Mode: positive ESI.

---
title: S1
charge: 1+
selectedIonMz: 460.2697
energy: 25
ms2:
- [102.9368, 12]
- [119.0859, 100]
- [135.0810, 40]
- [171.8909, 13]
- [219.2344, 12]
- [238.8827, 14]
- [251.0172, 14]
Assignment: Small ions: 135.0810 C9H11O+, 119.0859 C9H11+. Tentative formulas, best first: C26H38NO6+ 0.30. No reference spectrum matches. Eluted at 21.8 min.

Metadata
Mass spectrometer: Thermo Q Exactive Orbitrap
Method: positive ion mode
Run type: pooled QC
Sample metadata: sample source: Renal cancer cells (RCC4) Factor Value[Ion; chromatography: Reversed phase; ACQUITY UPLC CSH C18 (150 x 2.1mm,1.7um)
Study: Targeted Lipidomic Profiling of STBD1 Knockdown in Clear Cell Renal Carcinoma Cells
